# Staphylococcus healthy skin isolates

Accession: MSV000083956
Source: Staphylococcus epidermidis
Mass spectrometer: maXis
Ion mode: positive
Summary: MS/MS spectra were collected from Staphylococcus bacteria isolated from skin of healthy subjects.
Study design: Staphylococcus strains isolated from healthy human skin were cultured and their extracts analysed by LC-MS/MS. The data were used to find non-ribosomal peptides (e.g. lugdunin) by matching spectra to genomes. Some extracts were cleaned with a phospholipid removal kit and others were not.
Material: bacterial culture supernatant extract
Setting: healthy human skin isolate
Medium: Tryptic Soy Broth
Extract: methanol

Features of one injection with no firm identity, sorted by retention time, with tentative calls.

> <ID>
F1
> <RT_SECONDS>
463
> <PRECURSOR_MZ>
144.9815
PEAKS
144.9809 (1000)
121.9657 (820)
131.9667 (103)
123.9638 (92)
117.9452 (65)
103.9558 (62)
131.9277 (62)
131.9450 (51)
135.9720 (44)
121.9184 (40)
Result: Likely inorganic or metal-containing ion. Estimated probability 0.80.

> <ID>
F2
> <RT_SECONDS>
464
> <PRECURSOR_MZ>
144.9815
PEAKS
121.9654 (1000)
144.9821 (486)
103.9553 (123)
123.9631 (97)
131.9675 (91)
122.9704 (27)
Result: Likely inorganic or metal-containing ion. Estimated probability 0.80.

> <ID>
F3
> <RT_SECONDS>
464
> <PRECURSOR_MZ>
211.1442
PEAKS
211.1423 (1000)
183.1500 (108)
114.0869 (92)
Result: Tentatively Cyclo(proline-leucine), CC(C)CC1NC(=O)C2CCCN2C1=O or a related isomer (C11H18N2O2, [M+H]+). Likely class: Carboxylic acids and derivatives. This scan alone may not settle the call. Estimated probability 0.56.
Peaks:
- 183.1500 C10H19N2O+ loss of CO
- 211.1423 C11H19N2O2+ precursor
Possible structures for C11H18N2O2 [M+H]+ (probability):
- 0.56 Cyclo(proline-leucine), CC(C)CC1NC(=O)C2CCCN2C1=O
- 0.44 something else

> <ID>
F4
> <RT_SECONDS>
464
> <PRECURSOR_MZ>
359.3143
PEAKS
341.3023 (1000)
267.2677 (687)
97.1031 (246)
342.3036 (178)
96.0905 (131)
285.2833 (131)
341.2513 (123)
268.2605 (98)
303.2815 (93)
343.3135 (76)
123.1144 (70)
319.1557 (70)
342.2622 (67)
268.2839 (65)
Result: Tentatively the lipid MG 18:0 (C21H42O4, [M+H]+). This scan alone may not settle the call. Estimated probability 0.60.
Peaks:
- 267.2677 C18H35O+ loss of C3H8O3
- 341.3023 C21H41O3+ loss of H2O

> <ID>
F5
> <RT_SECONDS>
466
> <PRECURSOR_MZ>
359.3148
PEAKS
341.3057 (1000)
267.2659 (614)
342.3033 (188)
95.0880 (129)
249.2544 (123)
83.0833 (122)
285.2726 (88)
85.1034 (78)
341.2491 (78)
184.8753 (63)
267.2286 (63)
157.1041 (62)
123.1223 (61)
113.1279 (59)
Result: Tentatively the lipid MG 18:0 (C21H42O4, [M+H]+). This scan alone may not settle the call. Estimated probability 0.60.
Peaks:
- 249.2544 C18H33+
- 267.2659 C18H35O+ loss of C3H8O3
- 341.3057 C21H41O3+ loss of H2O

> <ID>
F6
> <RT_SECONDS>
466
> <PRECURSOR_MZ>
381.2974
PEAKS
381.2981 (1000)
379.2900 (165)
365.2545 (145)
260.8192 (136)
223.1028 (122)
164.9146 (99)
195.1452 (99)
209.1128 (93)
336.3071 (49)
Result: Composition C21H42NaO4+; not identified further. Another ion of the same compound would help confirm this.

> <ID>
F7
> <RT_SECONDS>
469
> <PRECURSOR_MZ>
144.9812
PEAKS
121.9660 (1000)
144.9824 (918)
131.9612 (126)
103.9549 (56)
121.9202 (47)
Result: Likely inorganic or metal-containing ion. Estimated probability 0.80.

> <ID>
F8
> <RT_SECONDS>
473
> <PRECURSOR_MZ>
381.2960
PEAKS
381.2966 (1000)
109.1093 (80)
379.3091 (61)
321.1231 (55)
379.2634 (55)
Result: Composition C21H42NaO4+; not identified further. Another ion of the same compound would help confirm this.

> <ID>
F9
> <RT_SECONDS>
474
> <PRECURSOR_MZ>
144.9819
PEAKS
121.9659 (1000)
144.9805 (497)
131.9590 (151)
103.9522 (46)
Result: Likely inorganic or metal-containing ion. Estimated probability 0.80.

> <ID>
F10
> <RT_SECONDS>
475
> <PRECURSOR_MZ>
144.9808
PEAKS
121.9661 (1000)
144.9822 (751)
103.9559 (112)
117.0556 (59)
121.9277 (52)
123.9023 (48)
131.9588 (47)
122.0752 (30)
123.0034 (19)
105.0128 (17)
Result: Likely inorganic or metal-containing ion. Estimated probability 0.80.

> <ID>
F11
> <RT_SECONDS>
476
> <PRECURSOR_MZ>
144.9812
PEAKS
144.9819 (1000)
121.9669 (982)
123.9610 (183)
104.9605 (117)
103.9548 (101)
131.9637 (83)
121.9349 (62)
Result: Likely inorganic or metal-containing ion. Estimated probability 0.80.

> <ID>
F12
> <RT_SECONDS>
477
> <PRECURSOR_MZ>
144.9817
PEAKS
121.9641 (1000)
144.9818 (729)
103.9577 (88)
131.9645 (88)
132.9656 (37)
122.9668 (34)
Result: Likely inorganic or metal-containing ion. Estimated probability 0.80.

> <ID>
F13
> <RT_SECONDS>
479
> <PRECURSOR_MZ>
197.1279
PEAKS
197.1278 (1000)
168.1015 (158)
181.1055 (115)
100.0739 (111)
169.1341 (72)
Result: Likely formula C10H16N2O2 ([M+H]+, ion C10H17N2O2+). Estimated probability 0.85.
Peaks:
- 100.0739 C5H10NO+ loss of C5H7NO
- 168.1015 C9H14NO2+ loss of CH3N
- 169.1341 C9H17N2O+ loss of CO
- 197.1278 C10H17N2O2+ precursor
Possible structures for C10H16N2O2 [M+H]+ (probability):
- 0.27 CCCCN1C(=O)C2CNCC2C1=O
- 0.10 N-Acetylloline, CC(=O)N(C)C1C2CN3CCC(O2)C13
- 0.06 CC12CNCC(C)(CN(C=O)C1)C2=O
- 0.57 something else

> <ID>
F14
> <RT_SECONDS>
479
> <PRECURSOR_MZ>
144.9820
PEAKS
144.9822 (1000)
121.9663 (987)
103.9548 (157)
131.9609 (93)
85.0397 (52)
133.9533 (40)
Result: Ion formula probably C5H2N2NaS+. This scan alone may not settle the call. Some main peaks are unassigned, so the spectrum may be mixed.

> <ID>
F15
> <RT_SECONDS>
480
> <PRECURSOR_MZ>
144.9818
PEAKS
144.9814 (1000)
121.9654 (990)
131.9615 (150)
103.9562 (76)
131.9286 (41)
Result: Likely inorganic or metal-containing ion. Estimated probability 0.80.

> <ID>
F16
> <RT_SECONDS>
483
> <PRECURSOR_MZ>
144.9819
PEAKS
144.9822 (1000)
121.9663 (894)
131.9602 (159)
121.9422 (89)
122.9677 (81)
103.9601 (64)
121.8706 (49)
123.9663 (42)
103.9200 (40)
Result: Likely inorganic or metal-containing ion. Estimated probability 0.80.

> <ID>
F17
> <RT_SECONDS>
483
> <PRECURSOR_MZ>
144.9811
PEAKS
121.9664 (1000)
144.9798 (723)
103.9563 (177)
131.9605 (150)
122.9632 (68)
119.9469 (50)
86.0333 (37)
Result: Likely inorganic or metal-containing ion. Estimated probability 0.80.

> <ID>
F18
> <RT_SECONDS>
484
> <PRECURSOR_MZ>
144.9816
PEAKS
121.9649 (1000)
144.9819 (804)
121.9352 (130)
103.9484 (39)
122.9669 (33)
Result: Ion formula probably C2H7ClO3P+. Some main peaks are unassigned, so the spectrum may be mixed.

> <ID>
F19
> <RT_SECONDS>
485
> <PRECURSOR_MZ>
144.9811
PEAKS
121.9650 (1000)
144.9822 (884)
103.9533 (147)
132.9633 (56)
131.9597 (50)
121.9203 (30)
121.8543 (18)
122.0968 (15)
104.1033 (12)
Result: Likely inorganic or metal-containing ion. Estimated probability 0.80.

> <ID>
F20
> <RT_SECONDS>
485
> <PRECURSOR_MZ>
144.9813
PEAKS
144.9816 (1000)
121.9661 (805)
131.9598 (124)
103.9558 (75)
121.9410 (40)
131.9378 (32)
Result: Likely inorganic or metal-containing ion. Estimated probability 0.80.

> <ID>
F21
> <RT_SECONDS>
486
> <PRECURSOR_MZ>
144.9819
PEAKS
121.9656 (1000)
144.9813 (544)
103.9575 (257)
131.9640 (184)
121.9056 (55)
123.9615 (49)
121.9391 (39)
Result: Likely inorganic or metal-containing ion. Estimated probability 0.80.

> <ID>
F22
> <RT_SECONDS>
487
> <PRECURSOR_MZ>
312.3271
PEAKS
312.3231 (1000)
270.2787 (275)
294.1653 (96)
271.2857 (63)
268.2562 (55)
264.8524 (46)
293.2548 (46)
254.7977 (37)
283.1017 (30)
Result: Ion formula probably C20H42NO+. This scan alone may not settle the call. Estimated probability 0.90.
Peaks:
- 270.2787 C17H36NO+ loss of C3H6
- 312.3231 C20H42NO+ precursor
Possible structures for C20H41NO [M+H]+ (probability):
- 0.11 N-propylheptadecanamide, CCCCCCCCCCCCCCCCC(=O)NCCC
- 0.03 N-propan-2-ylheptadecanamide, CCCCCCCCCCCCCCCCC(=O)NC(C)C
- 0.86 something else

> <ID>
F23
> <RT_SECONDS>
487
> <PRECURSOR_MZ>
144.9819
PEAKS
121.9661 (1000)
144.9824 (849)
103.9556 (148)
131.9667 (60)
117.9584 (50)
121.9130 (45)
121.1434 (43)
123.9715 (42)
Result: Composition C5H2N2NaS+; not identified further. This scan alone may not settle the call. Some main peaks are unassigned, so the spectrum may be mixed.

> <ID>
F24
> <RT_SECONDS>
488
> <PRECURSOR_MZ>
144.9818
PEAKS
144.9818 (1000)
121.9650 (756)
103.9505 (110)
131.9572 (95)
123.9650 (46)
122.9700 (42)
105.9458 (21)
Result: Composition C5H2N2NaS+; not identified further. This scan alone may not settle the call.

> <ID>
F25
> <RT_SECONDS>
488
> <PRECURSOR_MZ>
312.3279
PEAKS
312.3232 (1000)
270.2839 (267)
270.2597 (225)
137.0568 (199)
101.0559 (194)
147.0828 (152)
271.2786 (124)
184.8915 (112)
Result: Ion formula probably C20H42NO+. This scan alone may not settle the call. Some main peaks are unassigned, so the spectrum may be mixed.

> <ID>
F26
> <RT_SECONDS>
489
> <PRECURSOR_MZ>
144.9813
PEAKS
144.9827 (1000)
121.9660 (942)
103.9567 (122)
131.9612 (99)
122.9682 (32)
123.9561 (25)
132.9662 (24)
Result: Likely inorganic or metal-containing ion. Estimated probability 0.80.

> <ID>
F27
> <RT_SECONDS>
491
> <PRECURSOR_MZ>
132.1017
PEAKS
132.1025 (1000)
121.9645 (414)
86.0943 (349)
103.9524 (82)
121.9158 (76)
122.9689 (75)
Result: Ion formula probably C6H14NO2+.

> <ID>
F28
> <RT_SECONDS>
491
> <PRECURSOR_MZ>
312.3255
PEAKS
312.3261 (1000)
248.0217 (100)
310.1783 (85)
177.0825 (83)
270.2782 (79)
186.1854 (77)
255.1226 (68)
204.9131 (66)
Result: Ion formula probably C20H42NO+. This scan alone may not settle the call.

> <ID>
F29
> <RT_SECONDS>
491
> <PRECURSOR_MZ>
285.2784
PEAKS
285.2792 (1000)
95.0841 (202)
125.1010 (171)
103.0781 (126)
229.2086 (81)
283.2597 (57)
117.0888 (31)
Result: [M+H]+ of C18H36O2; probably Methyl heptadecanoate, CCCCCCCCCCCCCCCCC(=O)OC or a near isomer.
